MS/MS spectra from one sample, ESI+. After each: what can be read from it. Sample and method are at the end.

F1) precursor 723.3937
# tall
251.1794 [C19H23+] / 269.1896 [C19H25O+]
# medium
85.0290 [C4H5O2+] / 287.1991 / 419.2413 / 561.3370
# short
60.0525 / 73.0289 [C3H5O2+] / 113.0604 [C6H9O2+] / 127.0383 [C6H7O3+] / 139.0752 [C8H11O2+] / 241.1950 [C18H25+] / 393.2780 [C27H37O2+] / 411.2863 / 609.4398
-> Likely formula C38H58O13 ([M+H]+, ion C38H59O13+). Elutes at 4.5 min.

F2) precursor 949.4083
# tall
85.0289 [C4H5O2+] / 251.1791 [C19H23+] / 269.1896 [C19H25O+] / 287.2001 [C19H27O2+]
# medium
71.0498 [C4H7O+] / 129.0548 [C6H9O3+] / 147.0646 [C6H11O4+] / 411.2866 / 565.2985 / 707.3939 / 869.4548 [C44H69O17+]
# short
97.0286 [C5H5O2+] / 99.0444 [C5H7O2+] / 111.0443 [C6H7O2+] / 113.0596 [C6H9O2+] / 115.0389 [C5H7O3+] / 145.0494 [C6H9O4+] / 165.0907 [C10H13O2+] / 225.0755 [C11H13O5+] / 241.1935 / 243.0865 [C11H15O6+] / 349.1463 [C19H25O4S+] / 367.1571 [C19H27O5S+] / 375.2678 [C27H35O+] / 393.2768 / 419.2432 [C24H35O6+] / 429.2983 / 561.3417 [C32H49O8+]
-> Best ion formula, uncertain: C44H69O20S+. Elutes at 4.5 min.

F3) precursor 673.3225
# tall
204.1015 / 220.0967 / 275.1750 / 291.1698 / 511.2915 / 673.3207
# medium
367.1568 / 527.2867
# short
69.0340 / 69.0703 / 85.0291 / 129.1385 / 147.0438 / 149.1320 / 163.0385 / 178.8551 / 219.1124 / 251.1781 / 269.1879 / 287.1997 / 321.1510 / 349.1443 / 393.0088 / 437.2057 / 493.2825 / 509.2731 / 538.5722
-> Low-mass fragments fit 149.1320 C11H17+, 129.1385 C7H17N2+, 69.0703 C5H9+. No confident formula. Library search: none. Elutes at 4.5 min.

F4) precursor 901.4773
# tall
85.0289 [C4H5O2+] / 251.1790 [C19H23+] / 269.1896 [C19H25O+] / 287.2002 [C19H27O2+]
# medium
71.0498 [C4H7O+] / 129.0546 [C6H9O3+]
# short
75.0446 / 97.0288 / 109.0651 / 115.0756 [C6H11O2+] / 127.0391 / 139.0753 [C8H11O2+] / 145.0493 / 147.0651 [C6H11O4+] / 149.1326 / 159.1168 / 167.1065 [C10H15O2+] / 225.1633 / 241.1952 [C18H25+] / 281.2256 / 299.2357 / 395.2945 [C27H39O2+] / 413.3041 [C27H41O3+] / 415.2470 / 431.3151 [C27H43O4+] / 449.2539 [C25H37O7+] / 595.3099 / 739.4261 [C39H63O13+]
-> Likely formula C45H72O18 ([M+H]+, ion C45H73O18+). Class: Steroids and steroid derivatives. Elutes at 4.5 min.

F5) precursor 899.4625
# tall
269.1895 [C19H25O+] / 287.2001 [C19H27O2+]
# medium
251.1788 [C19H23+] / 411.2887 [C27H39O3+] / 595.3123 [C31H47O11+] / 737.4069
# short
127.0383 / 129.0546 [C6H9O3+] / 131.0847 / 139.0750 / 145.0490 / 145.1004 / 147.0644 / 165.0903 / 209.1322 / 241.1942 / 253.1944 / 267.1746 / 271.2048 / 281.2267 / 299.2369 / 375.2675 [C27H35O+] / 393.2782 [C27H37O2+] / 415.2472 / 429.3000 [C27H41O4+] / 449.2526 [C25H37O7+] / 591.3483 / 899.4658 [precursor]
-> Likely formula C45H70O18 ([M+H]+, ion C45H71O18+). Class: Steroids and steroid derivatives. Elutes at 4.5 min.

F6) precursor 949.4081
# tall
251.1790 [C19H23+] / 269.1895 [C19H25O+] / 287.2004 [C19H27O2+] / 707.3978 [C42H59O7S+] / 869.4526 [C44H69O17+]
# medium
393.2780 [C27H37O2+] / 411.2890 [C27H39O3+] / 419.2421 [C24H35O6+] / 429.2991 [C27H41O4+] / 565.2980 / 723.3906 [C42H59O8S+]
# short
145.0496 / 147.0647 [C6H11O4+] / 163.0585 / 165.0908 [C10H13O2+] / 225.0748 / 225.1631 / 241.1946 / 243.0853 / 253.1940 / 279.1066 / 281.2245 / 349.1478 / 367.1569 [C19H27O5S+] / 375.2688 [C27H35O+] / 543.3262 / 561.3414 [C32H49O8+] / 671.2369
-> Best ion formula, uncertain: C44H69O20S+. Elutes at 4.5 min.

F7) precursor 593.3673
# tall
269.1899 [C19H25O+] / 287.2000 [C19H27O2+] / 431.3147 [C27H43O4+]
# medium
139.0752 [C8H11O2+] / 251.1797 [C19H23+]
# short
85.0290 [C4H5O2+] / 97.0292 / 109.0649 [C7H9O+] / 115.0756 [C6H11O2+] / 149.1324 [C11H17+] / 157.1018 / 159.1188 / 167.1063 [C10H15O2+] / 241.1949 [C18H25+] / 285.9984 / 395.2956 / 593.3687 [precursor]
-> Likely formula C33H52O9 ([M+H]+, ion C33H53O9+). Elutes at 4.5 min.

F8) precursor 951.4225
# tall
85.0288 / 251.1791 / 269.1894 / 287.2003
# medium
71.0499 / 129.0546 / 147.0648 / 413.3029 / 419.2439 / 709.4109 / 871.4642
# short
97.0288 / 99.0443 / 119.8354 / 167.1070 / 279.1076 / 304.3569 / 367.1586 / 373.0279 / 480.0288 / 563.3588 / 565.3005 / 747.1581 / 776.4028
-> Low-mass fragments fit 167.1070 C10H15O2+, 129.0546 C6H9O3+, 99.0443 C5H7O2+, 97.0288 C5H5O2+, 85.0288 C4H5O2+. No confident formula. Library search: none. Elutes at 4.5 min.

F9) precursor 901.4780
# tall
85.0288 [C4H5O2+] / 251.1790 [C19H23+] / 269.1894 [C19H25O+] / 287.2000 [C19H27O2+]
# medium
71.0497 [C4H7O+] / 129.0545 [C6H9O3+] / 147.0650 [C6H11O4+]
# short
69.0706 / 83.0496 / 97.0287 / 109.0651 [C7H9O+] / 111.0443 / 115.0757 [C6H11O2+] / 127.0386 / 131.0857 / 139.0751 [C8H11O2+] / 145.0495 / 167.1061 [C10H15O2+] / 225.1634 / 241.1942 / 281.2253 / 299.2372 / 395.2947 [C27H39O2+] / 413.3042 [C27H41O3+] / 431.3160 / 449.2547 [C25H37O7+] / 595.3135 [C31H47O11+] / 739.4206
-> Likely formula C45H72O18 ([M+H]+, ion C45H73O18+). Elutes at 4.5 min.

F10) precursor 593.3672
# tall
269.1900 [C19H25O+] / 287.2001 [C19H27O2+]
# medium
85.0288 [C4H5O2+] / 139.0753 [C8H11O2+] / 167.1066 [C10H15O2+] / 251.1790 [C19H23+] / 431.3135
# short
51.0297 / 69.0705 [C5H9+] / 90.0838 / 106.9266 / 109.0650 [C7H9O+] / 115.0755 [C6H11O2+] / 241.1946 [C18H25+] / 345.0787 / 364.0287 / 496.9651
-> Likely formula C33H52O9 ([M+H]+, ion C33H53O9+). Elutes at 4.6 min.

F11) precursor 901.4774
# tall
85.0289 [C4H5O2+] / 251.1786 [C19H23+] / 269.1896 [C19H25O+] / 287.2001 [C19H27O2+]
# medium
71.0499 [C4H7O+] / 129.0543 [C6H9O3+]
# short
69.0343 / 109.0655 [C7H9O+] / 115.0761 [C6H11O2+] / 127.0391 / 145.0500 [C6H9O4+] / 147.0655 [C6H11O4+] / 159.1176 / 167.1072 [C10H15O2+] / 181.1022 / 209.1331 / 241.1947 [C18H25+] / 253.1947 / 281.2259 [C21H29+] / 299.2378 / 376.1687 / 395.2955 [C27H39O2+] / 413.3057 [C27H41O3+] / 431.3172 / 449.2540 / 595.3079 / 739.4316 / 747.1314
-> Likely formula C45H72O18 ([M+H]+, ion C45H73O18+). Class: Steroids and steroid derivatives. Elutes at 4.6 min.

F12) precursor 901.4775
# tall
85.0288 [C4H5O2+] / 251.1790 [C19H23+] / 269.1895 [C19H25O+] / 287.2002 [C19H27O2+]
# medium
71.0497 [C4H7O+] / 129.0545 [C6H9O3+]
# short
69.0706 / 97.0288 / 109.0649 / 111.0439 / 115.0757 [C6H11O2+] / 127.0387 [C6H7O3+] / 139.0749 [C8H11O2+] / 145.0495 [C6H9O4+] / 147.0648 [C6H11O4+] / 159.1169 / 167.1068 [C10H15O2+] / 241.1941 / 271.2050 / 281.2251 / 299.2362 / 395.2945 [C27H39O2+] / 413.3033 / 415.2481 / 431.3141 / 449.2515 / 595.3115 [C31H47O11+] / 739.4224
-> Likely formula C45H72O18 ([M+H]+, ion C45H73O18+). Class: Steroids and steroid derivatives. Elutes at 4.6 min.

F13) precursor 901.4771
# tall
85.0289 [C4H5O2+] / 251.1793 [C19H23+] / 269.1897 [C19H25O+] / 287.2004 [C19H27O2+]
# medium
71.0499 [C4H7O+] / 129.0546 [C6H9O3+] / 413.3026
# short
69.0707 / 97.0288 [C5H5O2+] / 109.0653 [C7H9O+] / 115.0758 [C6H11O2+] / 127.0394 [C6H7O3+] / 139.0753 / 145.0494 [C6H9O4+] / 147.0656 [C6H11O4+] / 159.1169 / 167.1069 [C10H15O2+] / 241.1952 [C18H25+] / 271.2074 / 281.2273 [C21H29+] / 287.2317 / 299.2366 [C21H31O+] / 377.2838 / 395.2942 [C27H39O2+] / 431.3166 [C27H43O4+] / 449.2546 / 595.3110 [C31H47O11+] / 739.4309
-> Likely formula C45H72O18 ([M+H]+, ion C45H73O18+). Elutes at 4.6 min.

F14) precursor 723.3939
# tall
251.1786 [C19H23+] / 269.1895 [C19H25O+] / 287.2000 [C19H27O2+] / 419.2414
# medium
73.0290 [C3H5O2+] / 85.0289 [C4H5O2+]
# short
69.0339 / 70.8976 / 93.0703 [C7H9+] / 95.0861 [C7H11+] / 97.0285 / 107.0857 / 113.0598 [C6H9O2+] / 115.0389 [C5H7O3+] / 123.0802 [C8H11O+] / 139.0752 [C8H11O2+] / 165.0910 [C10H13O2+] / 187.1108 / 195.1167 / 225.1652 / 241.1946 [C18H25+] / 271.2056 [C19H27O+] / 281.2271 [C21H29+] / 383.2235 / 393.2758 / 401.2333 / 411.2916 / 561.3408 [C32H49O8+]
-> Likely formula C38H58O13 ([M+H]+, ion C38H59O13+). Elutes at 4.6 min.

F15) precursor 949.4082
# tall
85.0288 [C4H5O2+] / 269.1895 [C19H25O+] / 287.2000 [C19H27O2+]
# medium
129.0546 [C6H9O3+] / 251.1790 [C19H23+] / 393.2774 / 411.2887 [C27H39O3+] / 419.2416 / 565.2997 [C30H45O10+] / 707.3991 / 869.4512 [C44H69O17+]
# short
71.0497 [C4H7O+] / 97.0286 [C5H5O2+] / 113.0599 [C6H9O2+] / 115.0391 [C5H7O3+] / 139.0753 / 145.0494 [C6H9O4+] / 147.0650 [C6H11O4+] / 165.0908 [C10H13O2+] / 225.0749 [C11H13O5+] / 241.1951 / 243.0857 / 281.2265 / 375.2685 / 401.2314 / 429.2990 [C27H41O4+] / 591.3531 / 723.3958
-> Best ion formula, uncertain: C44H69O20S+. Elutes at 4.6 min.

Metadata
Source: Ruscus aculeatus
Mass spectrometer: Orbitrap Fusion
Setting: botanical garden, adult live plants
Material: flower
Data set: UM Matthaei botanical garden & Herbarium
